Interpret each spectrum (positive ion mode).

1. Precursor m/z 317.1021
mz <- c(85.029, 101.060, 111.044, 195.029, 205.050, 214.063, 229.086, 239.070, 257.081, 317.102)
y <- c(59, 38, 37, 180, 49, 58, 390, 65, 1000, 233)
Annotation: Neutral losses: C2H4O2 to 257.081. Small ions: 85.029 C4H5O2+. No formula scored well. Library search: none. RT = 216 s

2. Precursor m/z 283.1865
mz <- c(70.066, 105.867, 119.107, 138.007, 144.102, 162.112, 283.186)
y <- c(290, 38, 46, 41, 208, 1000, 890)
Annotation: Likely Bis-tris propane, OCC(CO)(CO)NCCCNC(CO)(CO)CO (C11H26N2O6, [M+H]+). Likely class: Organonitrogen compounds. Estimated probability 0.73. RT = 218 s.
Structure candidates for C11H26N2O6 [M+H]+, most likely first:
Bis-tris propane, OCC(CO)(CO)NCCCNC(CO)(CO)CO 73%
not listed 27%
Peak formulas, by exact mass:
70.066 C4H8N+
119.107 C6H15O2+
144.102 C7H14NO2+
162.112 C7H16NO3+ (piece *CCCNC(CO)(CO)CO)
283.186 C11H27N2O6+ (precursor)

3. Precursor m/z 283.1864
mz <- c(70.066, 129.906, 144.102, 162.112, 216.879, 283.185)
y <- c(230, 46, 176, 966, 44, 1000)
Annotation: Likely Bis-tris propane, OCC(CO)(CO)NCCCNC(CO)(CO)CO (C11H26N2O6, [M+H]+). Likely class: Organonitrogen compounds. Estimated probability 0.73. RT = 223 s.
Structure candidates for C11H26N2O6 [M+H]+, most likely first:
Bis-tris propane, OCC(CO)(CO)NCCCNC(CO)(CO)CO 73%
not listed 27%
Peak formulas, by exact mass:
70.066 C4H8N+
144.102 C7H14NO2+
162.112 C7H16NO3+ (piece *CCCNC(CO)(CO)CO)
283.185 C11H27N2O6+ (precursor)

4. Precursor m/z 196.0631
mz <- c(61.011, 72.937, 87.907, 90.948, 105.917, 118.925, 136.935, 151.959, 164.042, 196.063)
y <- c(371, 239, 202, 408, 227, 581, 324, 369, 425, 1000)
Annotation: Best ion formula, uncertain: C6H14NO4S+. A better scan would help confirm this. Much of the strong signal is not assigned to this ion. RT = 223 s

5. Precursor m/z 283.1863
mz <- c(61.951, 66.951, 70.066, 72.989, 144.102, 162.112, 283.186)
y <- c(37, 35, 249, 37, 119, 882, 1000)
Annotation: Likely Bis-tris propane, OCC(CO)(CO)NCCCNC(CO)(CO)CO (C11H26N2O6, [M+H]+). Likely class: Organonitrogen compounds. Estimated probability 0.73. RT = 225 s.
Structure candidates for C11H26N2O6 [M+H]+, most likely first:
Bis-tris propane, OCC(CO)(CO)NCCCNC(CO)(CO)CO 73%
not listed 27%
Peak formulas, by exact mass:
70.066 C4H8N+
144.102 C7H14NO2+
162.112 C7H16NO3+ (piece *CCCNC(CO)(CO)CO)
283.186 C11H27N2O6+ (precursor)

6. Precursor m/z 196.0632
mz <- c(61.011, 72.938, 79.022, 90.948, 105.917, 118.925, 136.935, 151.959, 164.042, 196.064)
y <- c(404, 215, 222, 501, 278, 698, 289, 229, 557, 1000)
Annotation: Best ion formula, uncertain: C6H14NO4S+. A better scan would help confirm this. Much of the strong signal is not assigned to this ion. RT = 226 s

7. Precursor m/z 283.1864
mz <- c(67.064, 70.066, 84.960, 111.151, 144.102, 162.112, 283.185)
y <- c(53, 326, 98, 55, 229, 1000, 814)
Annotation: Likely Bis-tris propane, OCC(CO)(CO)NCCCNC(CO)(CO)CO (C11H26N2O6, [M+H]+). Likely class: Organonitrogen compounds. Estimated probability 0.72. RT = 228 s.
Structure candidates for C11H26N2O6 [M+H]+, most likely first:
Bis-tris propane, OCC(CO)(CO)NCCCNC(CO)(CO)CO 72%
not listed 28%
Peak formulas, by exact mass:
70.066 C4H8N+
144.102 C7H14NO2+
162.112 C7H16NO3+ (piece *CCCNC(CO)(CO)CO)
283.185 C11H27N2O6+ (precursor)

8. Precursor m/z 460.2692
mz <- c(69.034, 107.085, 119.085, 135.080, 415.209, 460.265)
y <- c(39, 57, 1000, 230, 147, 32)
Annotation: Small ions: 119.085 C9H11+, 107.085 C8H11+. No formula scored well. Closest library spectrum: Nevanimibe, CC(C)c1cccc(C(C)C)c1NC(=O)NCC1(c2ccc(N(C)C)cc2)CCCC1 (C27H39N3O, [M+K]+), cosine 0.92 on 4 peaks; too weak to name it. RT = 228 s

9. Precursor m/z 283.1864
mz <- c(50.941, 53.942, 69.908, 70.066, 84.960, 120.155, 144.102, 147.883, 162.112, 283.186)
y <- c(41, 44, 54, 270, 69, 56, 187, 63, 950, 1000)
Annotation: Likely Bis-tris propane, OCC(CO)(CO)NCCCNC(CO)(CO)CO (C11H26N2O6, [M+H]+). Likely class: Organonitrogen compounds. Estimated probability 0.72. RT = 230 s.
Structure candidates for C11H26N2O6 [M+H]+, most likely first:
Bis-tris propane, OCC(CO)(CO)NCCCNC(CO)(CO)CO 72%
not listed 28%
Peak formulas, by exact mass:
70.066 C4H8N+
144.102 C7H14NO2+
162.112 C7H16NO3+ (piece *CCCNC(CO)(CO)CO)
283.186 C11H27N2O6+ (precursor)

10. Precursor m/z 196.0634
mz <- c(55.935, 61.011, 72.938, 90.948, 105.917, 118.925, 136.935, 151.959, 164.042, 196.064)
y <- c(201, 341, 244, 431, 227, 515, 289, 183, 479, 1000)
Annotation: Best ion formula, uncertain: C6H14NO4S+. A better scan would help confirm this. Much of the strong signal is not assigned to this ion. RT = 232 s

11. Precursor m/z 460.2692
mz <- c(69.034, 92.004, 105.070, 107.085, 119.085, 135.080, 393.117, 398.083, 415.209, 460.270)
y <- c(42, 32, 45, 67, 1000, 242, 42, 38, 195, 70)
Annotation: Neutral losses: C2H7N to 415.209. Ranked ion formulas (unconfirmed): C26H38NO6+ (score 0.52, explains 79%). Assuming C26H38NO6+: fragments: 415.209 C24H31O6+, 135.080 C9H11O+, 119.085 C9H11+, 107.085 C8H11+, 105.070 C8H9+, 69.034 C4H5O+. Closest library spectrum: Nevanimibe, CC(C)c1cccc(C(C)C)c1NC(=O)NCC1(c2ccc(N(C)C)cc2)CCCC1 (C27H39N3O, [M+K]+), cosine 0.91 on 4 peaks; too weak to name it. RT = 233 s

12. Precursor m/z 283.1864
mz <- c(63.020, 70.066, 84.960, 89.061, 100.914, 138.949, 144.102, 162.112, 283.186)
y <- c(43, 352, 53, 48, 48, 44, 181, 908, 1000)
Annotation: Likely Bis-tris propane, OCC(CO)(CO)NCCCNC(CO)(CO)CO (C11H26N2O6, [M+H]+). Estimated probability 0.72. RT = 233 s.
Structure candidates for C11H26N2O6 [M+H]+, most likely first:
Bis-tris propane, OCC(CO)(CO)NCCCNC(CO)(CO)CO 72%
not listed 28%
Peak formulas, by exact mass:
70.066 C4H8N+
89.061 C4H9O2+
144.102 C7H14NO2+
162.112 C7H16NO3+ (piece *CCCNC(CO)(CO)CO)
283.186 C11H27N2O6+ (precursor)

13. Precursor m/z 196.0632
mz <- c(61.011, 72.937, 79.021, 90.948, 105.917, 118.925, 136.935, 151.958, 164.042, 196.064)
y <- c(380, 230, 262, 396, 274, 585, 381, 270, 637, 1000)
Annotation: Best ion formula, uncertain: C6H14NO4S+. A better scan would help confirm this. Much of the strong signal is not assigned to this ion. RT = 234 s

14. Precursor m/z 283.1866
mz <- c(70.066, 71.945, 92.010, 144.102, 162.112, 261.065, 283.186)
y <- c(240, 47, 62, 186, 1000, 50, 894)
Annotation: Likely Bis-tris propane, OCC(CO)(CO)NCCCNC(CO)(CO)CO (C11H26N2O6, [M+H]+). Likely class: Organonitrogen compounds. Estimated probability 0.73. RT = 236 s.
Structure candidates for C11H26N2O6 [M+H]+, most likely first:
Bis-tris propane, OCC(CO)(CO)NCCCNC(CO)(CO)CO 73%
not listed 27%
Peak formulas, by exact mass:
70.066 C4H8N+
144.102 C7H14NO2+
162.112 C7H16NO3+ (piece *CCCNC(CO)(CO)CO)
283.186 C11H27N2O6+ (precursor)

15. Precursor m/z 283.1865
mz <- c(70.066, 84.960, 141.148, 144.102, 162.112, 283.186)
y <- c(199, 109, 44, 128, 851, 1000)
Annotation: Likely Bis-tris propane, OCC(CO)(CO)NCCCNC(CO)(CO)CO (C11H26N2O6, [M+H]+). Likely class: Organonitrogen compounds. Estimated probability 0.72. RT = 238 s.
Structure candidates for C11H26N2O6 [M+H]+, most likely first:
Bis-tris propane, OCC(CO)(CO)NCCCNC(CO)(CO)CO 72%
not listed 28%
Peak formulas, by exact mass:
70.066 C4H8N+
144.102 C7H14NO2+
162.112 C7H16NO3+ (piece *CCCNC(CO)(CO)CO)
283.186 C11H27N2O6+ (precursor)

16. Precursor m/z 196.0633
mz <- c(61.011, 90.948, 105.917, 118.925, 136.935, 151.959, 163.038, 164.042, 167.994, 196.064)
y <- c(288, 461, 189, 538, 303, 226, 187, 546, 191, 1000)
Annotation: Best ion formula, uncertain: C6H14NO4S+. The call may need more than this one scan. Much of the strong signal is not assigned to this ion. RT = 239 s

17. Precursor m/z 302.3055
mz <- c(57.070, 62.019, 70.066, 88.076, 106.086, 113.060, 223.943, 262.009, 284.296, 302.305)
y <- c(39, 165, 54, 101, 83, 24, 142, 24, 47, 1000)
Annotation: Ion formula C18H40NO2+; adduct and structure open. RT = 239 s

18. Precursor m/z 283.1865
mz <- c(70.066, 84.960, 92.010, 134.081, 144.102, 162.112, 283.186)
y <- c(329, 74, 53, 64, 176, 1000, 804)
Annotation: Likely Bis-tris propane, OCC(CO)(CO)NCCCNC(CO)(CO)CO (C11H26N2O6, [M+H]+). Estimated probability 0.72. RT = 240 s.
Structure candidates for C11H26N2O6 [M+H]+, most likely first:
Bis-tris propane, OCC(CO)(CO)NCCCNC(CO)(CO)CO 72%
not listed 28%
Peak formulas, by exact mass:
70.066 C4H8N+
134.081 C5H12NO3+ (piece *CNC(CO)(CO)CO)
144.102 C7H14NO2+
162.112 C7H16NO3+ (piece *CCCNC(CO)(CO)CO)
283.186 C11H27N2O6+ (precursor)

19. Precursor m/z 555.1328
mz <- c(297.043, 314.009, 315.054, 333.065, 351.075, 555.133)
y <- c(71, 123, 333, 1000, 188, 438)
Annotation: Ranked ion formulas (unconfirmed): C22H28NaO15+ (score 0.37, explains 93%). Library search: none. RT = 244 s

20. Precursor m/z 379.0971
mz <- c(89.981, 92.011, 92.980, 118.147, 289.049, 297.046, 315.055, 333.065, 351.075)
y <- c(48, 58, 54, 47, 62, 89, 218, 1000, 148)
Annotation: Ranked ion formulas (unconfirmed): C17H19N2O6S+ (score 0.18, explains 87%). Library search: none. RT = 248 s

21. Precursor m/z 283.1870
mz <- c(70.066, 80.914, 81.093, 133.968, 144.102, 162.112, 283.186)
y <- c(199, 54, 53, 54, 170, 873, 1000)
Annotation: Likely Bis-tris propane, OCC(CO)(CO)NCCCNC(CO)(CO)CO (C11H26N2O6, [M+H]+). Estimated probability 0.72. RT = 249 s.
Structure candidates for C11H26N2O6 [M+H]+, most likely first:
Bis-tris propane, OCC(CO)(CO)NCCCNC(CO)(CO)CO 72%
not listed 28%
Peak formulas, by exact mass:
70.066 C4H8N+
144.102 C7H14NO2+
162.112 C7H16NO3+ (piece *CCCNC(CO)(CO)CO)
283.186 C11H27N2O6+ (precursor)

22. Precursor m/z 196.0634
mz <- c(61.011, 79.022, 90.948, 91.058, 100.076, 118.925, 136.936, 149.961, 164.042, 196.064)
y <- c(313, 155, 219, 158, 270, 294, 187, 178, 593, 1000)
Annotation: Best ion formula, uncertain: C6H14NO4S+. Much of the strong signal is not assigned to this ion. RT = 250 s

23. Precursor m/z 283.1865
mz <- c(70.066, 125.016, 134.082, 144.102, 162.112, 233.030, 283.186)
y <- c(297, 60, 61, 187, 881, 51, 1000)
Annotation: Likely Bis-tris propane, OCC(CO)(CO)NCCCNC(CO)(CO)CO (C11H26N2O6, [M+H]+). Likely class: Organonitrogen compounds. Estimated probability 0.72. RT = 252 s.
Structure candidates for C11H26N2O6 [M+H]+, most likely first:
Bis-tris propane, OCC(CO)(CO)NCCCNC(CO)(CO)CO 72%
not listed 28%
Peak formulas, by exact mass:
70.066 C4H8N+
134.082 C5H12NO3+ (piece *CNC(CO)(CO)CO)
144.102 C7H14NO2+
162.112 C7H16NO3+ (piece *CCCNC(CO)(CO)CO)
283.186 C11H27N2O6+ (precursor)

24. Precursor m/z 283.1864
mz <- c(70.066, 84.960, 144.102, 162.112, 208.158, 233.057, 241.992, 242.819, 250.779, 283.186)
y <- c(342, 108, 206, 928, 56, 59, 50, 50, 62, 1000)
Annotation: Likely Bis-tris propane, OCC(CO)(CO)NCCCNC(CO)(CO)CO (C11H26N2O6, [M+H]+). Likely class: Organonitrogen compounds. Estimated probability 0.71. RT = 254 s.
Structure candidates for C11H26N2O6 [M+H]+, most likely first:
Bis-tris propane, OCC(CO)(CO)NCCCNC(CO)(CO)CO 71%
not listed 29%
Peak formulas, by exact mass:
70.066 C4H8N+
144.102 C7H14NO2+
162.112 C7H16NO3+ (piece *CCCNC(CO)(CO)CO)
283.186 C11H27N2O6+ (precursor)

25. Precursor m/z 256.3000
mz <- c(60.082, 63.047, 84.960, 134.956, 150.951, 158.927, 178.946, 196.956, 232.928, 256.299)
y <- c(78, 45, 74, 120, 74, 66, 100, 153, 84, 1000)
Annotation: Ion formula C17H38N+; adduct and structure open. RT = 255 s

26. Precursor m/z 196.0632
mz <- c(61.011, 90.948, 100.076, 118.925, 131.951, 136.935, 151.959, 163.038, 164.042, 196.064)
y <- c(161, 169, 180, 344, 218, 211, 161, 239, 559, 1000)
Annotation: Best ion formula, uncertain: C6H14NO4S+. The call may need more than this one scan. Much of the strong signal is not assigned to this ion. RT = 256 s

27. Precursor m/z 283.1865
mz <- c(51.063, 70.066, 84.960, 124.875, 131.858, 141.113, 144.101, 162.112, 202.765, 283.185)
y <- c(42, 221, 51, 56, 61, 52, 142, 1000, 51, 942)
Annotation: Likely Bis-tris propane, OCC(CO)(CO)NCCCNC(CO)(CO)CO (C11H26N2O6, [M+H]+). Likely class: Organonitrogen compounds. Estimated probability 0.72. RT = 257 s.
Structure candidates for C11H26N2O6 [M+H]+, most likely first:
Bis-tris propane, OCC(CO)(CO)NCCCNC(CO)(CO)CO 72%
not listed 28%
Peak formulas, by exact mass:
70.066 C4H8N+
144.101 C7H14NO2+
162.112 C7H16NO3+ (piece *CCCNC(CO)(CO)CO)
283.185 C11H27N2O6+ (precursor)

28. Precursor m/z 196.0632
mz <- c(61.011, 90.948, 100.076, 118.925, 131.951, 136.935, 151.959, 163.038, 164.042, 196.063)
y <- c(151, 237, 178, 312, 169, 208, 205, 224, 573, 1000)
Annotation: Best ion formula, uncertain: C6H14NO4S+. A better scan would help confirm this. Much of the strong signal is not assigned to this ion. RT = 259 s

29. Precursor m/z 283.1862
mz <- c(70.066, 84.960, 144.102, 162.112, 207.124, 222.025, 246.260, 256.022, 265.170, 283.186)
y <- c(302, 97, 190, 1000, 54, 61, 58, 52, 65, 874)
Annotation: Likely Bis-tris propane, OCC(CO)(CO)NCCCNC(CO)(CO)CO (C11H26N2O6, [M+H]+). Likely class: Organonitrogen compounds. Estimated probability 0.71. RT = 260 s.
Structure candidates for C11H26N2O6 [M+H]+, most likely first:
Bis-tris propane, OCC(CO)(CO)NCCCNC(CO)(CO)CO 71%
not listed 29%
Peak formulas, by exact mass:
70.066 C4H8N+
144.102 C7H14NO2+
162.112 C7H16NO3+ (piece *CCCNC(CO)(CO)CO)
283.186 C11H27N2O6+ (precursor)

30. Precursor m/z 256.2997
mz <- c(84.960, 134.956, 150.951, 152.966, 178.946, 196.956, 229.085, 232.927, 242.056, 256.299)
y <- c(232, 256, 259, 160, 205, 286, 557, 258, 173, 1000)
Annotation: Best ion formula, uncertain: C17H38N+. A better scan would help confirm this. Much of the strong signal is not assigned to this ion. RT = 260 s

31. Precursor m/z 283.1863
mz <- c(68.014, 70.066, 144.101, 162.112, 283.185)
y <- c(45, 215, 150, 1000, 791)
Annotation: Likely Bis-tris propane, OCC(CO)(CO)NCCCNC(CO)(CO)CO (C11H26N2O6, [M+H]+). Likely class: Organonitrogen compounds. Estimated probability 0.73. RT = 262 s.
Structure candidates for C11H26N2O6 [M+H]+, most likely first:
Bis-tris propane, OCC(CO)(CO)NCCCNC(CO)(CO)CO 73%
not listed 27%
Peak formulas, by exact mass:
68.014 C3H2NO+
70.066 C4H8N+
144.101 C7H14NO2+
162.112 C7H16NO3+ (piece *CCCNC(CO)(CO)CO)
283.185 C11H27N2O6+ (precursor)

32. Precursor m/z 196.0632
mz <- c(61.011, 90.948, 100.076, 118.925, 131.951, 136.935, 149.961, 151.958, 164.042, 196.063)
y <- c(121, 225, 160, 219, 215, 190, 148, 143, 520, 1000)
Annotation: Best ion formula, uncertain: C6H14NO4S+. A better scan would help confirm this. Much of the strong signal is not assigned to this ion. RT = 262 s

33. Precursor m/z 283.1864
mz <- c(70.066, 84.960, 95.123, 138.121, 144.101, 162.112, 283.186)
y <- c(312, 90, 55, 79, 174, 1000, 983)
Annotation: Likely Bis-tris propane, OCC(CO)(CO)NCCCNC(CO)(CO)CO (C11H26N2O6, [M+H]+). Likely class: Organonitrogen compounds. Estimated probability 0.72. RT = 265 s.
Structure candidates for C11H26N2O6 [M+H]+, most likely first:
Bis-tris propane, OCC(CO)(CO)NCCCNC(CO)(CO)CO 72%
not listed 28%
Peak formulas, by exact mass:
70.066 C4H8N+
144.101 C7H14NO2+
162.112 C7H16NO3+ (piece *CCCNC(CO)(CO)CO)
283.186 C11H27N2O6+ (precursor)

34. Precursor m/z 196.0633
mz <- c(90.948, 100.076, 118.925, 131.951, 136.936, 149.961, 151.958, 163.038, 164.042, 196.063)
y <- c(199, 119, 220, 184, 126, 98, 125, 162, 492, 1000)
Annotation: Best ion formula, uncertain: C6H14NO4S+. A better scan would help confirm this. Much of the strong signal is not assigned to this ion. RT = 266 s

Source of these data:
Mass spectrometer: LTQ Orbitrap
Study design: A set of pure natural compounds isolated from various plant species by a company, run as standards for MS/MS spectral library building. No experimental comparison is designed.
Preparation in this study: Pure compounds analysed by LC-MS/MS on an LTQ Orbitrap in positive ion mode.
Material: pure plant-isolated natural compound
Run type: standard
Method: LTQ Orbitrap, positive mode
Study: MSMS-Chooser-[PF078-Stds-01]
